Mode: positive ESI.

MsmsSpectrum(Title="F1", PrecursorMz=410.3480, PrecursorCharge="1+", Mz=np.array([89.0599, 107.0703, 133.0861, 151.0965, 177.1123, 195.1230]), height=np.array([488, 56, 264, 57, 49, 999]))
Ion C21H48NO6+, likely [M+NH4]+ of C21H44O6; structure open. (p = 0.81). Elutes at 571 s.
Fragment ions: 107.0703 C4H11O3+; 151.0965 C6H15O4+; 195.1230 C8H19O5+

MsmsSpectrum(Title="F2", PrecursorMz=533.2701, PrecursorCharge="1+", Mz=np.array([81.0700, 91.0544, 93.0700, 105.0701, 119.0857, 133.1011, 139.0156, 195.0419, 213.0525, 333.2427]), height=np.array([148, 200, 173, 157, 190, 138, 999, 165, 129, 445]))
Small ions: 133.1011 C10H13+, 119.0857 C9H11+, 105.0701 C8H9+, 93.0700 C7H9+, 91.0544 C7H7+, 81.0700 C6H9+. Possible markers: 91.0544 (benzyl or tropylium). Tentative formulas, best first: C26H46O7PS+ (score 0.09, explains 100%). Elutes at 572 s.

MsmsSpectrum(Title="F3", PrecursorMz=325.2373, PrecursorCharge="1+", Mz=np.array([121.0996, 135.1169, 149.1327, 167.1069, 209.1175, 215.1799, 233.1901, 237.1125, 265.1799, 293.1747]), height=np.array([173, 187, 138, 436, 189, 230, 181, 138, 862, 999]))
The ion is C19H33O4+. (p = 1.00). Elutes at 572 s.
Fragment ions: 135.1169 C10H15+; 149.1327 C11H17+; 167.1069 C10H15O2+; 209.1175 C12H17O3+; 215.1799 C16H23+; 233.1901 C16H25O+ loss of C3H8O3; 265.1799 C16H25O3+ loss of C3H8O

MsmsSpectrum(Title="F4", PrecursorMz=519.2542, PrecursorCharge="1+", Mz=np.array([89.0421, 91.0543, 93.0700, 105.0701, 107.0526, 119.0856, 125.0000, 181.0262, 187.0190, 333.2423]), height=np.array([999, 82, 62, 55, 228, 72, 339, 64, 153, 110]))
Best ion formula, uncertain: C25H44O7PS+. (p = 0.70). Elutes at 573 s.
Fragment ions: 89.0421 C4H9S+; 91.0543 C7H7+; 93.0700 C7H9+; 105.0701 C8H9+; 107.0526 C4H11OS+; 119.0856 C9H11+; 125.0000 C2H6O4P+; 181.0262 C5H10O5P+; 333.2423 C21H33O3+

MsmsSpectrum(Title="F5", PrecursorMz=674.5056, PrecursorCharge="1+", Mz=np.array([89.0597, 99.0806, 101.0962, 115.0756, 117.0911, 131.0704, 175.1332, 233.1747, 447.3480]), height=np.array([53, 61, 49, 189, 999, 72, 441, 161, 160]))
Likely PPG (11), CC(O)COC(C)COC(C)COC(C)COC(C)COC(C)COC(C)COC(C)COC(C)COC(C)COC(C)CO (C33H68O12, [M+NH4]+). Class: Organooxygen compounds. (p = 0.70). Elutes at 575 s.
Structure candidates for C33H68O12 [M+NH4]+, most likely first: PPG (11), CC(O)COC(C)COC(C)COC(C)COC(C)COC(C)COC(C)COC(C)COC(C)COC(C)COC(C)CO 0.70; other 0.30
Fragment ions: 89.0597 C4H9O2+ (*COC(C)CO); 99.0806 C6H11O+; 101.0962 C6H13O+; 115.0756 C6H11O2+; 117.0911 C6H13O2+; 131.0704 C6H11O3+; 175.1332 C9H19O3+; 233.1747 C12H25O4+

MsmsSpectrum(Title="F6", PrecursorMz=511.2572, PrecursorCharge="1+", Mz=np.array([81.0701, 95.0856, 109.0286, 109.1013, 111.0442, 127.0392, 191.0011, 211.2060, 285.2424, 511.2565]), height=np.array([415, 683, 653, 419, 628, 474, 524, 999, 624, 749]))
Likely the lipid SQMG 14:0 (C23H44O11S, [M+H-H2O]+). A better scan would help confirm this. (p = 0.71). Elutes at 576 s.
Fragment ions: 81.0701 C6H9+; 95.0856 C7H11+; 109.0286 C6H5O2+; 109.1013 C8H13+; 111.0442 C6H7O2+; 127.0392 C6H7O3+; 191.0011 C6H7O5S+; 211.2060 C14H27O+; 285.2424 C17H33O3+; 511.2565 C23H43O10S+ precursor

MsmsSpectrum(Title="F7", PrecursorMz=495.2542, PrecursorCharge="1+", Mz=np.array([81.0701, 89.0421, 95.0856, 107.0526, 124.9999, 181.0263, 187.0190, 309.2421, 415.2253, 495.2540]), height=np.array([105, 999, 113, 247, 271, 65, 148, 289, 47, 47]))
Small ions: 95.0856 C7H11+, 81.0701 C6H9+. Elutes at 577 s.

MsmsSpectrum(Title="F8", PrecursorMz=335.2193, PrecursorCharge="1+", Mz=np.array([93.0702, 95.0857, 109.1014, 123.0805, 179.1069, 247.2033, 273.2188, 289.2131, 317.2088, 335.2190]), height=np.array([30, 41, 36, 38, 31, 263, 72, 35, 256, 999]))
Ion C18H32NaO4+, likely [M+Na]+ of C18H32O4; structure open. (p = 0.79). Elutes at 579 s.
Fragment ions: 93.0702 C7H9+; 95.0857 C7H11+; 109.1014 C8H13+; 123.0805 C8H11O+; 179.1069 C11H15O2+; 247.2033 C15H28NaO+ loss of C3H4O3; 273.2188 C17H30NaO+ loss of CH2O3; 289.2131 C17H30NaO2+ loss of CH2O2; 317.2088 C18H30NaO3+ loss of H2O; 335.2190 C18H32NaO4+ precursor

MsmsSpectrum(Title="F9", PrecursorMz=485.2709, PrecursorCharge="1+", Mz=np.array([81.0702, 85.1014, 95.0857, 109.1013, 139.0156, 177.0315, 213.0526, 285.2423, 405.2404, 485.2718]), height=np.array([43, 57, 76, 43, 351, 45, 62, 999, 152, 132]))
Small ions: 95.0857 C7H11+, 85.1014 C6H13+. Elutes at 581 s.

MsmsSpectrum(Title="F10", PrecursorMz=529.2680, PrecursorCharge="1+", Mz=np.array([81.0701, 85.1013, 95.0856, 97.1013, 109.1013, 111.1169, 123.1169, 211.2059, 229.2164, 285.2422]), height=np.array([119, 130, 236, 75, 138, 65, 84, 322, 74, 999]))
Likely the lipid SQMG 14:0 (C23H44O11S, [M+H]+). (p = 0.83). Elutes at 582 s.
Fragment ions: 81.0701 C6H9+; 85.1013 C6H13+; 95.0856 C7H11+; 97.1013 C7H13+; 109.1013 C8H13+; 111.1169 C8H15+; 123.1169 C9H15+; 211.2059 C14H27O+; 229.2164 C14H29O2+; 285.2422 C17H33O3+

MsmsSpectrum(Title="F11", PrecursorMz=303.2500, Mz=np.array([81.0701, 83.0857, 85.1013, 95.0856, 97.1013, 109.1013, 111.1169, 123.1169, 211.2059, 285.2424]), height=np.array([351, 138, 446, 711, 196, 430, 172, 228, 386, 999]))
Small ions: 97.1013 C7H13+, 95.0856 C7H11+, 85.1013 C6H13+, 83.0857 C6H11+, 81.0701 C6H9+. Elutes at 583 s.

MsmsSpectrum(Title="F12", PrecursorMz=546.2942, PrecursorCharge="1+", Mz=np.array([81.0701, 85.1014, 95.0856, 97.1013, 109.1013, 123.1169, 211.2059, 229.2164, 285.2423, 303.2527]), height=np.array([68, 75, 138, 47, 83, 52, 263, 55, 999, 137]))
Tentatively the lipid SQMG 14:0 (C23H44O11S, [M+NH4]+). (p = 0.67). Elutes at 584 s.
Fragment ions: 81.0701 C6H9+; 85.1014 C6H13+; 95.0856 C7H11+; 97.1013 C7H13+; 109.1013 C8H13+; 123.1169 C9H15+; 211.2059 C14H27O+; 229.2164 C14H29O2+; 285.2423 C17H33O3+; 303.2527 C17H35O4+

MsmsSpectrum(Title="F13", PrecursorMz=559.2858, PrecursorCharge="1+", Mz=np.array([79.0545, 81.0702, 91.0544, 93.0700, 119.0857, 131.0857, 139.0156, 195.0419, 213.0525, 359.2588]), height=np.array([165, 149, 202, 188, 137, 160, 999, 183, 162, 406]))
Best ion formula, uncertain: C28H48O7PS+. (p = 0.85). Elutes at 586 s.
Fragment ions: 79.0545 C6H7+; 81.0702 C6H9+; 91.0544 C7H7+; 93.0700 C7H9+; 119.0857 C9H11+; 131.0857 C10H11+; 139.0156 C3H8O4P+; 195.0419 C6H12O5P+; 213.0525 C6H14O6P+; 359.2588 C23H35O3+

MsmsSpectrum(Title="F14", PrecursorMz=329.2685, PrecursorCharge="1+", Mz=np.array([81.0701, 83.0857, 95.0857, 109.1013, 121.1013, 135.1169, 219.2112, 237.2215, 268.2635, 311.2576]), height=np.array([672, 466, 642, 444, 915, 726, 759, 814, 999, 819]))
The ion is C19H37O4+. Class: Glycerolipids. (p = 1.00). Elutes at 587 s.
Fragment ions: 81.0701 C6H9+; 83.0857 C6H11+; 95.0857 C7H11+; 109.1013 C8H13+; 121.1013 C9H13+; 135.1169 C10H15+; 219.2112 C16H27+; 237.2215 C16H29O+ loss of C3H8O3; 311.2576 C19H35O3+ loss of H2O

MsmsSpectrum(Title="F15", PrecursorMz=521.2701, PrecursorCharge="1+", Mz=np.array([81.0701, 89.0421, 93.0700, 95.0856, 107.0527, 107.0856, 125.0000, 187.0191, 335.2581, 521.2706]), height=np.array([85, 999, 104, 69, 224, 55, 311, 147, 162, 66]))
Small ions: 107.0856 C8H11+, 95.0856 C7H11+, 93.0700 C7H9+, 81.0701 C6H9+. Elutes at 588 s.

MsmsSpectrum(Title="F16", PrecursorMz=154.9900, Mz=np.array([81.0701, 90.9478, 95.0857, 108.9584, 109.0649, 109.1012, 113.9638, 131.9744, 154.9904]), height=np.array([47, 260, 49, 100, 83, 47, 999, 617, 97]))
Reads as iron adduct ion (FeC4H7N2O+). (p = 0.92). Elutes at 588 s.

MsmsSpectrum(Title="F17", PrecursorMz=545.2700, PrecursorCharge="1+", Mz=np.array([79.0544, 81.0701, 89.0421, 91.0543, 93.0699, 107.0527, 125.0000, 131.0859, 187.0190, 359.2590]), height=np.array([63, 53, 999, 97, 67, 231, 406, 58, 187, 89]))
Small ions: 131.0859 C10H11+, 93.0699 C7H9+, 91.0543 C7H7+, 81.0701 C6H9+, 79.0544 C6H7+. Tentative formulas, best first: C27H46O7PS+ (score 0.09, explains 100%). Elutes at 589 s.

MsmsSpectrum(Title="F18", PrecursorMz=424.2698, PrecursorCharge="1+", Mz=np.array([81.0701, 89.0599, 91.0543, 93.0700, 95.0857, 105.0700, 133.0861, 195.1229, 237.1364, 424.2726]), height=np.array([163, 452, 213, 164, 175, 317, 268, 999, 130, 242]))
Best ion formula, uncertain: C23H38NO6+. (p = 0.84). Elutes at 589 s.
Fragment ions: 81.0701 C6H9+; 91.0543 C7H7+; 93.0700 C7H9+; 95.0857 C7H11+; 105.0700 C8H9+; 195.1229 C8H19O5+; 237.1364 C13H19NO3+•; 424.2726 C23H38NO6+ precursor

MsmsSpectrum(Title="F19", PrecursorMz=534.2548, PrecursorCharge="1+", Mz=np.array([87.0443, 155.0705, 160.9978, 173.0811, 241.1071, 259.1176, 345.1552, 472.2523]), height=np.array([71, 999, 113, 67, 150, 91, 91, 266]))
[M+NH4]+ of C24H36O12; best candidate, uncertain: CC1CC(=O)OC(C)CC(=O)OC(C)CC(=O)OC(C)CC(=O)OC(C)CC(=O)OC(C)CC(=O)O1. (p = 0.59). Elutes at 589 s.
Structure candidates for C24H36O12 [M+NH4]+, most likely first: CC1CC(=O)OC(C)CC(=O)OC(C)CC(=O)OC(C)CC(=O)OC(C)CC(=O)OC(C)CC(=O)O1 0.59; CCC1OC(=O)C(CC)OC(=O)C(CC)OC(=O)C(CC)OC(=O)C(CC)OC(=O)C(CC)OC1=O 0.09; other 0.32
Fragment ions: 87.0443 C4H7O2+; 155.0705 C8H11O3+; 173.0811 C8H13O4+; 241.1071 C12H17O5+; 259.1176 C12H19O6+; 345.1552 C16H25O8+

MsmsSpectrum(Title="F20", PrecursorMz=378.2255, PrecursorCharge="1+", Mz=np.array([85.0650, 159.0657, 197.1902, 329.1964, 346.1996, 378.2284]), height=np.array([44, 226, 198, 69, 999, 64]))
Best ion formula, uncertain: C19H33NNaO5+. (p = 0.63). Elutes at 590 s.
Fragment ions: 85.0650 C5H9O+; 159.0657 C7H11O4+; 197.1902 C13H25O+; 346.1996 C18H29NNaO4+ loss of CH4O; 378.2284 C19H33NNaO5+ precursor

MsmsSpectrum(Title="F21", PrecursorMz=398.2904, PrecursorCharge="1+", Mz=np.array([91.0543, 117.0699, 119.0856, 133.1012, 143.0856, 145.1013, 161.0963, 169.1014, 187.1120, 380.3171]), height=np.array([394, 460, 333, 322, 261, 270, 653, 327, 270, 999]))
Ion C22H40NO5+, likely [M+NH4]+ of C22H36O5; structure open. (p = 0.78). Elutes at 591 s.
Fragment ions: 91.0543 C7H7+; 117.0699 C9H9+; 119.0856 C9H11+; 133.1012 C10H13+; 143.0856 C11H11+; 145.1013 C11H13+; 161.0963 C11H13O+; 169.1014 C13H13+; 187.1120 C13H15O+

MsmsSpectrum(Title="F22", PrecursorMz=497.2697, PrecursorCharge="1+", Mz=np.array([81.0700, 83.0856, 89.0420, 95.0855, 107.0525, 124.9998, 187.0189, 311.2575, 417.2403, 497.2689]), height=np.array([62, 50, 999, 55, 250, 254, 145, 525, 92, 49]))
Small ions: 95.0855 C7H11+, 81.0700 C6H9+. Tentative formulas, best first: C28H42NaO4S+ (score 0.15, explains 100%). Elutes at 591 s.

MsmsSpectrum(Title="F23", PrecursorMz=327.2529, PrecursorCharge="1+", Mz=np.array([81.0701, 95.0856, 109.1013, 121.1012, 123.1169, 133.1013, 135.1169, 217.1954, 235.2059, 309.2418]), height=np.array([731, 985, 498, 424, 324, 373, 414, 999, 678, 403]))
Tentatively the lipid MG 16:2 (C19H34O4, [M+H]+). (p = 0.68). Elutes at 594 s.
Fragment ions: 81.0701 C6H9+; 95.0856 C7H11+; 109.1013 C8H13+; 121.1012 C9H13+; 123.1169 C9H15+; 133.1013 C10H13+; 135.1169 C10H15+; 217.1954 C16H25+; 235.2059 C16H27O+ loss of C3H8O3; 309.2418 C19H33O3+ loss of H2O

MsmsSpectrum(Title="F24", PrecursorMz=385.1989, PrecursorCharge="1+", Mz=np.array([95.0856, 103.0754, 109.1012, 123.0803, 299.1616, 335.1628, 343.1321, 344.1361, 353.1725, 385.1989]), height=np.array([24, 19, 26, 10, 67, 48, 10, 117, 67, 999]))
Ion C21H30NaO5+, likely [M+Na]+ of C21H30O5; structure open. (p = 0.81). Elutes at 594 s.
Structure candidates for C21H30O5 [M+Na]+, most likely first: COC1OC(=O)C=C1CCC1(C)C(C)CCC2(C)C(C(=O)O)=CCCC21 0.15; COC1C=C(CCC2(C)C(C)CCC3(C)C(C(=O)O)=CCCC32)C(=O)O1 0.14; other 0.71
Fragment ions: 95.0856 C7H11+; 103.0754 C5H11O2+; 109.1012 C8H13+; 123.0803 C8H11O+; 299.1616 C17H24NaO3+ loss of C4H6O2; 353.1725 C20H26NaO4+ loss of CH4O; 385.1989 C21H30NaO5+ precursor

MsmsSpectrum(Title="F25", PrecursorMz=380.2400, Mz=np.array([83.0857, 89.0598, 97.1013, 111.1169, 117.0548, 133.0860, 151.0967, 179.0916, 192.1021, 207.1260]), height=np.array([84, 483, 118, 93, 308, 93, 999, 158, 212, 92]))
Small ions: 151.0967 C6H15O4+, 133.0860 C6H13O3+, 117.0548 C5H9O3+, 111.1169 C8H15+, 97.1013 C7H13+, 89.0598 C4H9O2+, 83.0857 C6H11+. Possible markers: 89.0598 (polyethylene glycol unit). Elutes at 596 s.

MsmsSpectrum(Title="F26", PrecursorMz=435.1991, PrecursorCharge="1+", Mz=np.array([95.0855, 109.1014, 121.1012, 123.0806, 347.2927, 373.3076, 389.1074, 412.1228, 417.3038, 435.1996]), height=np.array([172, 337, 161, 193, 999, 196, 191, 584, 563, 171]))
Best ion formula, uncertain: C21H32NaO8+. A better scan would help confirm this. Elutes at 597 s.

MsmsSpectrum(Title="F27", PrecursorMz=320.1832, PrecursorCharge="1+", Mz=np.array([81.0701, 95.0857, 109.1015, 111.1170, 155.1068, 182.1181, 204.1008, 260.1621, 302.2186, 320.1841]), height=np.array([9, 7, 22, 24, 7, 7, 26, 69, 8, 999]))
Best ion formula, uncertain: C16H27NNaO4+. (p = 0.89). Elutes at 599 s.
Fragment ions: 81.0701 C6H9+; 95.0857 C7H11+; 109.1015 C8H13+; 111.1170 C8H15+; 155.1068 C9H15O2+; 182.1181 C10H16NO2+; 260.1621 C14H23NNaO2+ loss of C2H4O2; 320.1841 C16H27NNaO4+ precursor

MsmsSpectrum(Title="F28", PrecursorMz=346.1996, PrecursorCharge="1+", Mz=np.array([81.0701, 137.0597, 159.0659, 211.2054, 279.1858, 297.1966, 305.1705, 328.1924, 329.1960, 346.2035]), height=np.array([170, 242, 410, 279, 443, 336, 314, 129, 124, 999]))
Small ions: 81.0701 C6H9+. Elutes at 600 s.

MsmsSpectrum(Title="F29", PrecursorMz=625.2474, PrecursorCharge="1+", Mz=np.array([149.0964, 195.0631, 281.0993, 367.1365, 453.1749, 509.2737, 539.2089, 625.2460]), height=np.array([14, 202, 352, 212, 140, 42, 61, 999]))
[M+Na]+ of C28H42O14; best candidate, uncertain: CC1CC(=O)OC(C)CC(=O)OC(C)CC(=O)OC(C)CC(=O)OC(C)CC(=O)OC(C)CC(=O)OC(C)CC(=O)O1. Class: Carboxylic acids and derivatives. (p = 0.58). Elutes at 602 s.
Structure candidates for C28H42O14 [M+Na]+, most likely first: CC1CC(=O)OC(C)CC(=O)OC(C)CC(=O)OC(C)CC(=O)OC(C)CC(=O)OC(C)CC(=O)OC(C)CC(=O)O1 0.58; CCC1OC(=O)C(CC)OC(=O)C(CC)OC(=O)C(CC)OC(=O)C(CC)OC(=O)C(CC)OC(=O)C(CC)OC1=O 0.06; other 0.36
Fragment ions: 149.0964 C10H13O+; 195.0631 C8H12NaO4+; 281.0993 C12H18NaO6+; 367.1365 C16H24NaO8+; 539.2089 C24H36NaO12+ loss of C4H6O2; 625.2460 C28H42NaO14+ precursor

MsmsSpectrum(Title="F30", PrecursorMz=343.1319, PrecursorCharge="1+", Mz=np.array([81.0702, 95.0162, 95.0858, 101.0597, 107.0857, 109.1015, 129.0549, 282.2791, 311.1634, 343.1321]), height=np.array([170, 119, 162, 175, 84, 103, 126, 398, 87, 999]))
Small ions: 129.0549 C6H9O3+, 109.1015 C8H13+, 107.0857 C8H11+, 101.0597 C5H9O2+, 95.0858 C7H11+, 81.0702 C6H9+. Elutes at 603 s.

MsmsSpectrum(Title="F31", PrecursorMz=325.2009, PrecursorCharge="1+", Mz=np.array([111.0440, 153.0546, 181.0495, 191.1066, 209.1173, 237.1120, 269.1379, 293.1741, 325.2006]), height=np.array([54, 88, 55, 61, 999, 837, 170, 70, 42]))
Ion C18H29O5+, likely [M+H]+ of C18H28O5; structure open. (p = 0.84). Elutes at 605 s.
Fragment ions: 111.0440 C6H7O2+; 153.0546 C8H9O3+; 181.0495 C9H9O4+; 191.1066 C12H15O2+; 209.1173 C12H17O3+; 237.1120 C13H17O4+ loss of C5H12O; 269.1379 C14H21O5+ loss of C4H8; 293.1741 C17H25O4+ loss of CH4O; 325.2006 C18H29O5+ precursor

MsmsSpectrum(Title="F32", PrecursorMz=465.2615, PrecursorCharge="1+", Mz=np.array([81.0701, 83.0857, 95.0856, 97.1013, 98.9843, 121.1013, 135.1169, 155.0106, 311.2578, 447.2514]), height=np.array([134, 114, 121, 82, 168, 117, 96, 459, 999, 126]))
Best ion formula, uncertain: C22H42O8P+. (p = 0.81). Elutes at 606 s.
Fragment ions: 81.0701 C6H9+; 83.0857 C6H11+; 95.0856 C7H11+; 97.1013 C7H13+; 98.9843 H4O4P+; 121.1013 C9H13+; 135.1169 C10H15+; 155.0106 C3H8O5P+; 311.2578 C19H35O3+; 447.2514 C22H40O7P+ loss of H2O

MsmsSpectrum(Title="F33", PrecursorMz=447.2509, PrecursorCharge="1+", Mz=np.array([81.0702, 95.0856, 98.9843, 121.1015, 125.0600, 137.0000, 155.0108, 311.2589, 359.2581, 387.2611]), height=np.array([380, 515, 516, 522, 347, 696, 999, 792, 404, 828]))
Best ion formula, uncertain: C22H40O7P+. A better scan would help confirm this. (p = 0.74). Elutes at 607 s.
Fragment ions: 81.0702 C6H9+; 95.0856 C7H11+; 98.9843 H4O4P+; 121.1015 C9H13+; 125.0600 C7H9O2+; 137.0000 C3H6O4P+; 155.0108 C3H8O5P+; 311.2589 C19H35O3+

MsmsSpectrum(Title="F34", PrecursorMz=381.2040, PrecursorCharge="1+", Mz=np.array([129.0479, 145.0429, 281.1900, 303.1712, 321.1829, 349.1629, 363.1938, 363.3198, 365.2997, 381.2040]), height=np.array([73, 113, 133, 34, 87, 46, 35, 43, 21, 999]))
The ion is C22H30NaO4+. A better scan would help confirm this. Elutes at 608 s.

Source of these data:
Sample origin: Pseudo-nitzschia delicatissima
Mass spectrometer: Q-Exactive
This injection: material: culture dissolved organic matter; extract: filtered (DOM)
Data set: Pseudonitzschia Metabolomes
Keywords: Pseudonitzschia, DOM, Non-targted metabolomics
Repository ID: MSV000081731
